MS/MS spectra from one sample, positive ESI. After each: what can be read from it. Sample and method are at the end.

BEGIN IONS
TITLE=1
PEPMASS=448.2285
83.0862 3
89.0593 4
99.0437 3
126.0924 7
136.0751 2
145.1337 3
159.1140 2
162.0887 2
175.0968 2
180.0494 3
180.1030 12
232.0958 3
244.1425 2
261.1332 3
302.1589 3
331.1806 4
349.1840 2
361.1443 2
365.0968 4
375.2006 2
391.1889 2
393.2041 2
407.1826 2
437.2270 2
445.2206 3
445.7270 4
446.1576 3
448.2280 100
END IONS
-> Fragments with one fitting formula: 145.1337 C7H17N2O+, 89.0593 C4H9O2+, 83.0862 C6H11+. Possible markers: 89.0593 (polyethylene glycol unit). Elutes at 221 s.

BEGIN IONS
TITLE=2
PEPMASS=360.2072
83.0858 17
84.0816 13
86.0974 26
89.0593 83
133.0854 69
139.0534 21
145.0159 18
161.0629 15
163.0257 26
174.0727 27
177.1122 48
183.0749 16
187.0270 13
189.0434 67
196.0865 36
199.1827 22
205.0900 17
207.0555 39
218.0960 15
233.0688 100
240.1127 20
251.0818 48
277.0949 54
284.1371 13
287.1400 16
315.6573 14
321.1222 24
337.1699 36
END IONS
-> Fragments with one fitting formula: 89.0593 C4H9O2+, 84.0816 C5H10N+, 83.0858 C6H11+. Possible markers: 89.0593 (polyethylene glycol unit). Elutes at 211 s.

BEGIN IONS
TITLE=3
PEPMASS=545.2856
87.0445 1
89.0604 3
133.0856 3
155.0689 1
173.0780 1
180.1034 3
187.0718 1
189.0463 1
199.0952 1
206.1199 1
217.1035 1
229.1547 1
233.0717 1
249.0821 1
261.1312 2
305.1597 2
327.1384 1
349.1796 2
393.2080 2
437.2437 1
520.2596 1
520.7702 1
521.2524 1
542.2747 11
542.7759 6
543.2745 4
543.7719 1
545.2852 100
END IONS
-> Fragments with one fitting formula: 89.0604 C4H9O2+, 87.0445 C4H7O2+. Possible markers: 89.0604 (polyethylene glycol unit). Elutes at 220 s.

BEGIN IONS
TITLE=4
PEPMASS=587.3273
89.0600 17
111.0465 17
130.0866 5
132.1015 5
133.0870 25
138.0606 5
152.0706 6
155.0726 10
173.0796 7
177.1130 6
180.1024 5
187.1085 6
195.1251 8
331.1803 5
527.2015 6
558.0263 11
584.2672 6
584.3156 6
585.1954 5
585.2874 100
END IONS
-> Composition C26H51O14+; not identified further. A better scan would help confirm this. Much of the strong signal is not assigned to this ion. Elutes at 196 s.

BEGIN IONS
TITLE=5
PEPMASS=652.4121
86.0964 27
87.0438 21 C4H7O2+
89.0602 43 C4H9O2+
103.0392 38 C4H7O3+
117.0897 16
120.0820 22
131.0701 17 C6H11O3+
133.0869 100 C6H13O3+
136.0759 17
137.0607 16 C8H9O2+
167.0694 17
177.1073 21
182.0821 14 C9H12NO3+
184.1018 17
194.0852 16
281.1214 15
339.1173 53
485.2461 15
635.3865 32 C28H59O15+
650.2414 28
END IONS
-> Ion formula probably C28H62NO15+. Class: Organooxygen compounds. Elutes at 209 s.

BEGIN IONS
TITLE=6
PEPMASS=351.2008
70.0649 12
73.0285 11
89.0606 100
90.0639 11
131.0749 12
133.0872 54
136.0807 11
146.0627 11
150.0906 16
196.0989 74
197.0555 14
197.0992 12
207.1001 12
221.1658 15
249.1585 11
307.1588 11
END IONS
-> Fragments with one fitting formula: 89.0606 C4H9O2+, 73.0285 C3H5O2+, 70.0649 C4H8N+. Possible markers: 89.0606 (polyethylene glycol unit). Elutes at 212 s.

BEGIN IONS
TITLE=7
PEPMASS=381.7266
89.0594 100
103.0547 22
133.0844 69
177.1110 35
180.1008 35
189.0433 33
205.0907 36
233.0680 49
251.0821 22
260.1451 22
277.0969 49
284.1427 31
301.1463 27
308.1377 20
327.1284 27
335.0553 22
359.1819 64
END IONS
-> Fragments with one fitting formula: 103.0547 C8H7+, 89.0594 C4H9O2+. Possible markers: 89.0594 (polyethylene glycol unit). Elutes at 216 s.

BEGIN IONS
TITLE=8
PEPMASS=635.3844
87.0433 6 C4H7O2+
89.0602 56 C4H9O2+ from *CCOCCO
90.0624 3
113.0624 4
117.0907 4
131.0706 9 C6H11O3+
133.0861 100 C6H13O3+ from *CCOCCOCCO
134.0900 6
166.0880 4
175.0961 3
177.1121 33 C8H17O4+ from *CCOCCOCCOCCO
178.1165 4
180.1032 4
221.1373 3
263.1049 3
275.0891 4
311.1429 3
312.1475 3
313.1224 3
333.1360 3
339.1353 4
452.2184 6
478.1880 5
479.2208 3
579.1840 3
619.2853 4
633.1848 3
633.2742 3
END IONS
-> Likely HO-PEG14-OH, OCCOCCOCCOCCOCCOCCOCCOCCOCCOCCOCCOCCOCCOCCO (C28H58O15, [M+H]+). Class: Organooxygen compounds. Elutes at 208 s.
Possible structures for C28H58O15 [M+H]+ (probability): 79% HO-PEG14-OH, OCCOCCOCCOCCOCCOCCOCCOCCOCCOCCOCCOCCOCCOCCO | 21% none of these

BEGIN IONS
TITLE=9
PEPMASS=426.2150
69.0345 1
87.0451 1 C4H7O2+
89.0587 1
99.0427 1
111.0465 1
126.0919 1 C7H12NO+
137.0604 1
177.1068 1
180.1015 26 C10H14NO2+
181.1042 2
183.0757 1
233.0686 2
259.1180 1
261.1312 1
287.1437 1
305.1559 2
331.1759 2 C17H23N4O3+
339.0345 1
347.1674 2
349.1860 3
367.0250 2
375.2018 2
391.1952 2
393.2097 1
423.2112 2
423.7060 3
424.2075 2
426.2151 100 C22H28N5O4+ precursor
END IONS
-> Ion formula probably C22H28N5O4+. A better scan would help confirm this. Elutes at 217 s.

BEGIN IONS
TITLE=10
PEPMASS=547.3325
87.0446 7 C4H7O2+
89.0598 90 C4H9O2+ from *CCOCCO
90.0632 5
107.0698 1
117.0917 2
131.0709 6 C6H11O3+
133.0861 100 C6H13O3+ from *CCOCCOCCO
134.0893 8
135.0927 1
175.0952 4
177.1123 29 C8H17O4+ from *CCOCCOCCOCCO
178.1151 3
206.1172 3
221.1387 2
265.1614 2
425.2422 1
547.3322 2 C24H51O13+ precursor
END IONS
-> Likely dodecaethylene glycol, OCCOCCOCCOCCOCCOCCOCCOCCOCCOCCOCCOCCO (C24H50O13, [M+H]+). Class: Organooxygen compounds. Elutes at 197 s.
Possible structures for C24H50O13 [M+H]+ (probability): 83% dodecaethylene glycol, OCCOCCOCCOCCOCCOCCOCCOCCOCCOCCOCCOCCO | 17% none of these

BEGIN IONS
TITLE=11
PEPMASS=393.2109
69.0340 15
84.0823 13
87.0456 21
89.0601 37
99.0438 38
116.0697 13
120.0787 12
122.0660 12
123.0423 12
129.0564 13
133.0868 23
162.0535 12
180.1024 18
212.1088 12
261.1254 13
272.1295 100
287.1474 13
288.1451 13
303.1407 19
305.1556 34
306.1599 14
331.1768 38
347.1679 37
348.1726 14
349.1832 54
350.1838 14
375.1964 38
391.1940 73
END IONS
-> Fragments with one fitting formula: 133.0868 C6H13O3+, 89.0601 C4H9O2+, 69.0340 C4H5O+. Possible markers: 133.0868 (polyethylene glycol unit), 89.0601 (polyethylene glycol unit). Elutes at 214 s.

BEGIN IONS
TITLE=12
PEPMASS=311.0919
83.0859 14
121.0293 4 C7H5O2+
126.0925 23
131.0479 4
138.0923 14
147.0438 13 C9H7O2+
148.0745 3
166.0858 29
167.0894 3
181.0601 3
190.0775 3
191.0862 6 C15H11+
194.0724 4
195.0813 10 C14H11O+
205.0668 6
219.0869 5
220.0880 3
223.0761 100 C15H11O2+
224.0787 15
225.0900 6
233.0605 14 C16H9O2+
237.0901 14
238.0948 4
247.0790 5
251.0705 69 C16H11O3+
252.0748 12
265.0844 7
291.1676 5
END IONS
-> Ion C18H15O5+, likely [M+H]+ of C18H14O5; structure open. Elutes at 212 s.

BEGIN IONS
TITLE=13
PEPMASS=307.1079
122.0594 2
124.0770 3
126.0928 7
135.0812 2
136.0762 6 C8H10NO+
138.0914 9
142.0636 3
144.0824 2
146.0602 3
159.0817 2
164.0708 12 C9H10NO2+
165.0745 2
166.0860 9
167.0619 5
170.0598 2
177.1143 2
180.1044 3
185.0710 2
188.0725 2
233.0690 4
233.1053 2
261.1028 100 C17H13N2O+
262.1060 24
263.1167 2
289.0869 2
291.1671 3
307.1056 30 C18H15N2O3+ precursor
END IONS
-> Ion C18H15N2O3+, likely [M+H]+ of C18H14N2O3; structure open. A better scan would help confirm this. Elutes at 201 s.

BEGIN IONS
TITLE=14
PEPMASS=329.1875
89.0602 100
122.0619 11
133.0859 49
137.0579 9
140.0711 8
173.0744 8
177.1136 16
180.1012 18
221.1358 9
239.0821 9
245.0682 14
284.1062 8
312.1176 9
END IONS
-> Fragments with one fitting formula: 140.0711 C7H10NO2+, 133.0859 C6H13O3+, 89.0602 C4H9O2+. Possible markers: 133.0859 (polyethylene glycol unit), 89.0602 (polyethylene glycol unit). Elutes at 207 s.

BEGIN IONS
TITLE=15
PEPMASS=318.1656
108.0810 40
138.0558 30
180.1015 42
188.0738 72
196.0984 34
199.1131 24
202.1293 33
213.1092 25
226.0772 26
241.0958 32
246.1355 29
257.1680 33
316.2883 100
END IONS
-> Ion formula probably C13H24N3O6+. The call may need more than this one scan. Elutes at 204 s.

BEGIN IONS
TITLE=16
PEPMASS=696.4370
87.0434 18 C4H7O2+
89.0603 64 C4H9O2+
103.0394 25 C4H7O3+
116.0703 15
131.0695 12
133.0853 100 C6H13O3+
134.0891 16
175.1001 13 C11H13NO+•
177.1148 62 C11H15NO+•
180.1029 15 C10H14NO2+
286.1402 13
291.1736 11 C21H23O+
296.1386 12
303.1701 14
350.1280 11
363.1401 11
369.1599 13
373.0670 17
385.0632 11
568.1501 11
679.4086 44
694.2322 19
694.3304 19
END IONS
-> Ion formula probably C30H66NO16+. Class: Organooxygen compounds. Elutes at 213 s.

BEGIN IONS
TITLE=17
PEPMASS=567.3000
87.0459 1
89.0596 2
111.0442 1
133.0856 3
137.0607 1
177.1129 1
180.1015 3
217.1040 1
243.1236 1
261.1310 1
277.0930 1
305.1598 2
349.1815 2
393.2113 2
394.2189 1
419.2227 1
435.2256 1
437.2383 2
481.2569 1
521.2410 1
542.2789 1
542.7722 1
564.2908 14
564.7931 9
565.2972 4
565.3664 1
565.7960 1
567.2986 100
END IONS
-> Fragments with one fitting formula: 111.0442 C6H7O2+, 89.0596 C4H9O2+. Elutes at 223 s.

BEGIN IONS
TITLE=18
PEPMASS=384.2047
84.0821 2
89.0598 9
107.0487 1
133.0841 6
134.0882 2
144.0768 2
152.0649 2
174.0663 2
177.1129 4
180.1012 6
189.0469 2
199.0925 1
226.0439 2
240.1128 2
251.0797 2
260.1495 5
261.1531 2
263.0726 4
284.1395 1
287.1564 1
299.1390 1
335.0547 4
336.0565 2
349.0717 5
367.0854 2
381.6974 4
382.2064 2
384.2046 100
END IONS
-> Ion formula probably C23H27N3NaO+. A better scan would help confirm this. Elutes at 215 s.

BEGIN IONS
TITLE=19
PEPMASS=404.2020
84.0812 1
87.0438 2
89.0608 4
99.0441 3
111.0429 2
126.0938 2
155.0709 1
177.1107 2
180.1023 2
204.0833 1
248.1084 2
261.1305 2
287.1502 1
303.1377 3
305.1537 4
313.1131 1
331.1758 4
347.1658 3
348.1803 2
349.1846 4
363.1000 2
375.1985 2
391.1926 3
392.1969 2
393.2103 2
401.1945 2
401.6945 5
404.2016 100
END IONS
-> Fragments with one fitting formula: 155.0709 C8H11O3+, 99.0441 C5H7O2+, 87.0438 C4H7O2+, 84.0812 C5H10N+. Possible markers: 84.0812 (lysine or pipecolate immonium). Elutes at 213 s.

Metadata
Organism: Homo sapiens
Instrument: maXis
Study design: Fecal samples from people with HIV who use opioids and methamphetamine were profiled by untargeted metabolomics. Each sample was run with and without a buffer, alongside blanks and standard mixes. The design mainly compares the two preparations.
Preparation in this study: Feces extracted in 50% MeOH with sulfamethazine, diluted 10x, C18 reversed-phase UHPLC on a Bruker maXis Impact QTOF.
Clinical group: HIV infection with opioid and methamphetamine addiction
Treatment: no buffer
Extract: 50% methanol
Method: C18 RP-UHPLC, Bruker maXis Impact
Material: feces
Title: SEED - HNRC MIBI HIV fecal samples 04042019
Tags: CMI, SEED, HIV, fecal, Human
